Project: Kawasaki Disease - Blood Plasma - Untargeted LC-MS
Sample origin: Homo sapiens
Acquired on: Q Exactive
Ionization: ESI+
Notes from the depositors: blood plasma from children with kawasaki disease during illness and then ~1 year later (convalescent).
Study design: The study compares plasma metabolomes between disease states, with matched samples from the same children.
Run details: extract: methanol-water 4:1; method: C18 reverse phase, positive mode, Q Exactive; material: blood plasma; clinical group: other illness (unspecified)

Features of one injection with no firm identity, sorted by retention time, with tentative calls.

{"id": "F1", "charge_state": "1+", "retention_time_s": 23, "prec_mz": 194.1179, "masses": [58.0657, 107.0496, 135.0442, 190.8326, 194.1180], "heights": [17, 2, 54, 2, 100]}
Mass differences fit C3H9N to 135.0442. Assigned ions: 135.0442 C8H7O2+, 58.0657 C3H8N+. Tentatively (4-carboxyphenyl)methyl-trimethylazanium, C[N+](C)(C)Cc1ccc(C(=O)O)cc1 (C11H16NO2, [M]+).
Structure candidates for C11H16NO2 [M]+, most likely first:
(4-carboxyphenyl)methyl-trimethylazanium, C[N+](C)(C)Cc1ccc(C(=O)O)cc1 (0.58)
(3-carboxyphenyl)methyl-trimethylazanium, C[N+](C)(C)Cc1cccc(C(=O)O)c1 (0.06)
other (0.36)

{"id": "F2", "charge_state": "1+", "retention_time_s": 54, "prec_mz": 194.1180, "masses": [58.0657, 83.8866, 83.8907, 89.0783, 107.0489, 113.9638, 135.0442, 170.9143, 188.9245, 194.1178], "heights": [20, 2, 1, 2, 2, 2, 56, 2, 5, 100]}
Mass differences fit C3H9N to 135.0442. Assigned ions: 135.0442 C8H7O2+, 58.0657 C3H8N+. Tentatively (4-carboxyphenyl)methyl-trimethylazanium, C[N+](C)(C)Cc1ccc(C(=O)O)cc1 (C11H16NO2, [M]+).
Structure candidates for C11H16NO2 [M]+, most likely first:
(4-carboxyphenyl)methyl-trimethylazanium, C[N+](C)(C)Cc1ccc(C(=O)O)cc1 (0.57)
(3-carboxyphenyl)methyl-trimethylazanium, C[N+](C)(C)Cc1cccc(C(=O)O)c1 (0.06)
other (0.37)

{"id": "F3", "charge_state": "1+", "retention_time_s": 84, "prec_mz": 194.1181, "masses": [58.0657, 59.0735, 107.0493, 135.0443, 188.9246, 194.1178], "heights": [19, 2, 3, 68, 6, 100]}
Mass differences fit C3H9N to 135.0443. Fragment formulas: 135.0443 C8H7O2+, 107.0493 C7H7O+, 58.0657 C3H8N+. Tentatively (4-carboxyphenyl)methyl-trimethylazanium, C[N+](C)(C)Cc1ccc(C(=O)O)cc1 (C11H16NO2, [M]+).
Structure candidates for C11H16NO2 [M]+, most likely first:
(4-carboxyphenyl)methyl-trimethylazanium, C[N+](C)(C)Cc1ccc(C(=O)O)cc1 (0.58)
(3-carboxyphenyl)methyl-trimethylazanium, C[N+](C)(C)Cc1cccc(C(=O)O)c1 (0.06)
other (0.36)

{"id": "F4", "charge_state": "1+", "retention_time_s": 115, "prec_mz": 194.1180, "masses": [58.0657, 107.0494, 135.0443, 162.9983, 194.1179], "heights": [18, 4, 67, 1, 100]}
Mass differences fit C3H9N to 135.0443. Main product ions: 135.0443 C8H7O2+, 58.0657 C3H8N+. Tentatively (4-carboxyphenyl)methyl-trimethylazanium, C[N+](C)(C)Cc1ccc(C(=O)O)cc1 (C11H16NO2, [M]+).
Structure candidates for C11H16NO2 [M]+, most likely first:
(4-carboxyphenyl)methyl-trimethylazanium, C[N+](C)(C)Cc1ccc(C(=O)O)cc1 (0.58)
(3-carboxyphenyl)methyl-trimethylazanium, C[N+](C)(C)Cc1cccc(C(=O)O)c1 (0.06)
other (0.36)

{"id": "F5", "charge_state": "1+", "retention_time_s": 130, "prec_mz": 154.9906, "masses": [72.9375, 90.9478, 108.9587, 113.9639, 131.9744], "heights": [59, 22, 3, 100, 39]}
Reads as inorganic or metal-containing ion.

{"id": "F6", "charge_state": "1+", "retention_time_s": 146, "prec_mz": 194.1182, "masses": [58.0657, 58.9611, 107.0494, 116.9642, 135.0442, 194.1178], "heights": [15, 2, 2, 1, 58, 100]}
Mass differences fit C3H9N to 135.0442. Assigned ions: 135.0442 C8H7O2+, 58.0657 C3H8N+. Tentatively (4-carboxyphenyl)methyl-trimethylazanium, C[N+](C)(C)Cc1ccc(C(=O)O)cc1 (C11H16NO2, [M]+).
Structure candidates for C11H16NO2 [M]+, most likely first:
(4-carboxyphenyl)methyl-trimethylazanium, C[N+](C)(C)Cc1ccc(C(=O)O)cc1 (0.58)
(3-carboxyphenyl)methyl-trimethylazanium, C[N+](C)(C)Cc1cccc(C(=O)O)c1 (0.06)
other (0.36)

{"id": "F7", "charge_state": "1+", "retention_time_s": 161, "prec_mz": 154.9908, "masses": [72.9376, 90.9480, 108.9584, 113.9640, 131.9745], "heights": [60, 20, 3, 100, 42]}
Reads as inorganic or metal-containing ion.

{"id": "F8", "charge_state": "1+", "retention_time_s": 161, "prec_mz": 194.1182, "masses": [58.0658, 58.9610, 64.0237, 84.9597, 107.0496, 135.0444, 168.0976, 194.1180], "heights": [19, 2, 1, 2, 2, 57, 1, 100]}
Mass differences fit C3H9N to 135.0444. Peaks explained: 135.0444 C8H7O2+, 58.0658 C3H8N+. Tentatively (4-carboxyphenyl)methyl-trimethylazanium, C[N+](C)(C)Cc1ccc(C(=O)O)cc1 (C11H16NO2, [M]+).
Structure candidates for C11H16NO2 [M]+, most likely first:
(4-carboxyphenyl)methyl-trimethylazanium, C[N+](C)(C)Cc1ccc(C(=O)O)cc1 (0.58)
(3-carboxyphenyl)methyl-trimethylazanium, C[N+](C)(C)Cc1cccc(C(=O)O)c1 (0.06)
other (0.36)

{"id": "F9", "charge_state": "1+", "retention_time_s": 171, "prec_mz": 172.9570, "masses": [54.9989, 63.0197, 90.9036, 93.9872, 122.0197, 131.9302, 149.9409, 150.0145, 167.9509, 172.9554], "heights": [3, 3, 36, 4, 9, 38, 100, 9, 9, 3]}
Reads as inorganic or metal-containing ion.

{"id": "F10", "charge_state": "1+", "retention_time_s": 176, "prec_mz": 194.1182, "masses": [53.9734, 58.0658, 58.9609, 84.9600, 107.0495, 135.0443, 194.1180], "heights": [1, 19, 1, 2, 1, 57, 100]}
Mass differences fit C3H9N to 135.0443. Fragments: 135.0443 C8H7O2+, 58.0658 C3H8N+. Tentatively (4-carboxyphenyl)methyl-trimethylazanium, C[N+](C)(C)Cc1ccc(C(=O)O)cc1 (C11H16NO2, [M]+).
Structure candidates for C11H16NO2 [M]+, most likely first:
(4-carboxyphenyl)methyl-trimethylazanium, C[N+](C)(C)Cc1ccc(C(=O)O)cc1 (0.58)
(3-carboxyphenyl)methyl-trimethylazanium, C[N+](C)(C)Cc1cccc(C(=O)O)c1 (0.06)
other (0.36)

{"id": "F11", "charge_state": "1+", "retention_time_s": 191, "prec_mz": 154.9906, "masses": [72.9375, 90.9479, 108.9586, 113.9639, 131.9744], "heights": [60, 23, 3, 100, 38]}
Reads as inorganic or metal-containing ion.

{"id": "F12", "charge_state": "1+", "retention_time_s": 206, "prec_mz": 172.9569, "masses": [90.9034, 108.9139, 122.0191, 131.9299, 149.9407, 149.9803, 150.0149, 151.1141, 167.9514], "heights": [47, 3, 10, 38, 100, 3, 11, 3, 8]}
Reads as inorganic or metal-containing ion.

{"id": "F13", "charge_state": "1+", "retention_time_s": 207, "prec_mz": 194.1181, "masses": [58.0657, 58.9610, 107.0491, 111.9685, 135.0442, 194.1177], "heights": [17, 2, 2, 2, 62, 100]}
Mass differences fit C3H9N to 135.0442. Assigned ions: 135.0442 C8H7O2+, 58.0657 C3H8N+. Tentatively (4-carboxyphenyl)methyl-trimethylazanium, C[N+](C)(C)Cc1ccc(C(=O)O)cc1 (C11H16NO2, [M]+).
Structure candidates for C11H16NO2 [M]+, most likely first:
(4-carboxyphenyl)methyl-trimethylazanium, C[N+](C)(C)Cc1ccc(C(=O)O)cc1 (0.58)
(3-carboxyphenyl)methyl-trimethylazanium, C[N+](C)(C)Cc1cccc(C(=O)O)c1 (0.06)
other (0.36)

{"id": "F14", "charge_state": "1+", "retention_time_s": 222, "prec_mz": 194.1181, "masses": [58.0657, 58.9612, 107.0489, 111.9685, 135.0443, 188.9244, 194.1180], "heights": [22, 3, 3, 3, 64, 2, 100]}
Mass differences fit C3H9N to 135.0443. Fragment formulas: 135.0443 C8H7O2+, 107.0489 C7H7O+, 58.0657 C3H8N+. Tentatively (4-carboxyphenyl)methyl-trimethylazanium, C[N+](C)(C)Cc1ccc(C(=O)O)cc1 (C11H16NO2, [M]+).
Structure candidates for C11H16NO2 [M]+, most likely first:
(4-carboxyphenyl)methyl-trimethylazanium, C[N+](C)(C)Cc1ccc(C(=O)O)cc1 (0.58)
(3-carboxyphenyl)methyl-trimethylazanium, C[N+](C)(C)Cc1cccc(C(=O)O)c1 (0.06)
other (0.36)

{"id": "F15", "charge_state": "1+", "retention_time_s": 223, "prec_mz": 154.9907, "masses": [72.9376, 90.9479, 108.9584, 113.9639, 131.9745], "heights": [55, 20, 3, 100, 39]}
Reads as inorganic or metal-containing ion.

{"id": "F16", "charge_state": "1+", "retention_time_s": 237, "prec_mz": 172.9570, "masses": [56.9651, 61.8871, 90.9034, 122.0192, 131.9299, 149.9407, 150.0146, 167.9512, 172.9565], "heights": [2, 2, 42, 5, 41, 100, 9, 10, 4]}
Reads as inorganic or metal-containing ion.

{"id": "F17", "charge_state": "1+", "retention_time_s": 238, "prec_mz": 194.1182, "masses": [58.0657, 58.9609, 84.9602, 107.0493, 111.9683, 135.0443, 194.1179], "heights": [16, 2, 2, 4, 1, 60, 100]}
Mass differences fit C3H9N to 135.0443. Main product ions: 135.0443 C8H7O2+, 107.0493 C7H7O+, 58.0657 C3H8N+. Tentatively (4-carboxyphenyl)methyl-trimethylazanium, C[N+](C)(C)Cc1ccc(C(=O)O)cc1 (C11H16NO2, [M]+).
Structure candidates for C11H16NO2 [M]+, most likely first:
(4-carboxyphenyl)methyl-trimethylazanium, C[N+](C)(C)Cc1ccc(C(=O)O)cc1 (0.58)
(3-carboxyphenyl)methyl-trimethylazanium, C[N+](C)(C)Cc1cccc(C(=O)O)c1 (0.06)
other (0.36)

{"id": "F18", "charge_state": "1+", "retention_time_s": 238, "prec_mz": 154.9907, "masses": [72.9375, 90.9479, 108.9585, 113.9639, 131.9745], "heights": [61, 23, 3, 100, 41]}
Reads as inorganic or metal-containing ion.

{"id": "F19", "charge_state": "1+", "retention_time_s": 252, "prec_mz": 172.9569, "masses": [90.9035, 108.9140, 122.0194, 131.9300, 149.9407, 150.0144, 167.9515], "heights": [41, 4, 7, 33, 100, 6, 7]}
Reads as inorganic or metal-containing ion.

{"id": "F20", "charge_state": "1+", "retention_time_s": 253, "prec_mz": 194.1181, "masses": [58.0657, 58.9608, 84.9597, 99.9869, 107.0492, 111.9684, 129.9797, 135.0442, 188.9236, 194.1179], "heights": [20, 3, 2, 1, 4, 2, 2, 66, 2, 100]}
Mass differences fit C3H9N to 135.0442. Peaks explained: 135.0442 C8H7O2+, 107.0492 C7H7O+, 58.0657 C3H8N+. Tentatively (4-carboxyphenyl)methyl-trimethylazanium, C[N+](C)(C)Cc1ccc(C(=O)O)cc1 (C11H16NO2, [M]+).
Structure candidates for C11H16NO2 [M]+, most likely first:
(4-carboxyphenyl)methyl-trimethylazanium, C[N+](C)(C)Cc1ccc(C(=O)O)cc1 (0.58)
(3-carboxyphenyl)methyl-trimethylazanium, C[N+](C)(C)Cc1cccc(C(=O)O)c1 (0.06)
other (0.36)

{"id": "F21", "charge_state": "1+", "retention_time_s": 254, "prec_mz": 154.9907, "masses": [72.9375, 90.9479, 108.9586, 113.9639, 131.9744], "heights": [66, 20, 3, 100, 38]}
Reads as inorganic or metal-containing ion.

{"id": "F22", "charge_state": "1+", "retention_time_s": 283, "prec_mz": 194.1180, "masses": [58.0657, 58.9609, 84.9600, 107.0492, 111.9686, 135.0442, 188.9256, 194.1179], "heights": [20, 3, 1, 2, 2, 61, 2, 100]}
Mass differences fit C3H9N to 135.0442. Assigned ions: 135.0442 C8H7O2+, 58.0657 C3H8N+. Tentatively (4-carboxyphenyl)methyl-trimethylazanium, C[N+](C)(C)Cc1ccc(C(=O)O)cc1 (C11H16NO2, [M]+).
Structure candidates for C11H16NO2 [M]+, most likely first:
(4-carboxyphenyl)methyl-trimethylazanium, C[N+](C)(C)Cc1ccc(C(=O)O)cc1 (0.58)
(3-carboxyphenyl)methyl-trimethylazanium, C[N+](C)(C)Cc1cccc(C(=O)O)c1 (0.06)
other (0.36)

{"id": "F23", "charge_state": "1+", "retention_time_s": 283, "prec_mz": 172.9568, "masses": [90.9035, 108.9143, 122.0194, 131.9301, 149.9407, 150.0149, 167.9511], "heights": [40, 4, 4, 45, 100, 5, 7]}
Reads as inorganic or metal-containing ion.

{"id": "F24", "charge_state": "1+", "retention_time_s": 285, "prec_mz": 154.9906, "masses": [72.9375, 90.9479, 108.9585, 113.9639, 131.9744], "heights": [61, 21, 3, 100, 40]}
Reads as inorganic or metal-containing ion.

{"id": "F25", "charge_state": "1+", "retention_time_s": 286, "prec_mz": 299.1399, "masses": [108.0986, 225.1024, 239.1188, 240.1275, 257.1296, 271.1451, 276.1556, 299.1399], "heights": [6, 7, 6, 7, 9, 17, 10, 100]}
Mass differences fit CO to 271.1451, C2H2O to 257.1296, C2H4O2 to 239.1188. Fragment formulas: 271.1451 C16H19N2O2+, 257.1296 C15H17N2O2+. Best ion formula, uncertain: C17H19N2O3+.
Structure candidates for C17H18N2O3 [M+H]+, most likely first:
COC(=O)C(CC#N)(CC1=NCCc2ccccc21)C(C)=O (0.11)
other (0.89)

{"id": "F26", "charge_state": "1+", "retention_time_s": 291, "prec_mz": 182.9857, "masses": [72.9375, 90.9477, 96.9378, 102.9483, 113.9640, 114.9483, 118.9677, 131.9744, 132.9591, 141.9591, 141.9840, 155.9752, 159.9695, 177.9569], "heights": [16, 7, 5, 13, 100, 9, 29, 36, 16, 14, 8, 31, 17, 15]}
Reads as inorganic or metal-containing ion.

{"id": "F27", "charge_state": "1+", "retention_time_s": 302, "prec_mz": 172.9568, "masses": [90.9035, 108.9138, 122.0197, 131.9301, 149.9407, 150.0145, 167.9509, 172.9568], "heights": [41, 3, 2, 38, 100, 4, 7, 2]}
Reads as inorganic or metal-containing ion.

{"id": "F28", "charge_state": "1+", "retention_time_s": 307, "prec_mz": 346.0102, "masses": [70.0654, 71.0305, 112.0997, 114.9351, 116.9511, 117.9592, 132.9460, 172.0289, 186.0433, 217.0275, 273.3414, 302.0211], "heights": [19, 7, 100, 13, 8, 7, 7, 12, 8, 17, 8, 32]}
Mass differences fit CO2 to 302.0211. By mass alone: 70.0654 C4H8N+.

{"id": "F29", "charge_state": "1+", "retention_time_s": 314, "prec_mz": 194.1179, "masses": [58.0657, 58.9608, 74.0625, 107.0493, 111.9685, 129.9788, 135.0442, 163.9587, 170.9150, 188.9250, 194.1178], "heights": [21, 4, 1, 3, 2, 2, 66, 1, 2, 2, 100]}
Mass differences fit C3H9N to 135.0442. Main product ions: 135.0442 C8H7O2+, 58.0657 C3H8N+. Tentatively (4-carboxyphenyl)methyl-trimethylazanium, C[N+](C)(C)Cc1ccc(C(=O)O)cc1 (C11H16NO2, [M]+).
Structure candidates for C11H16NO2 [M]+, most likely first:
(4-carboxyphenyl)methyl-trimethylazanium, C[N+](C)(C)Cc1ccc(C(=O)O)cc1 (0.58)
(3-carboxyphenyl)methyl-trimethylazanium, C[N+](C)(C)Cc1cccc(C(=O)O)c1 (0.06)
other (0.36)
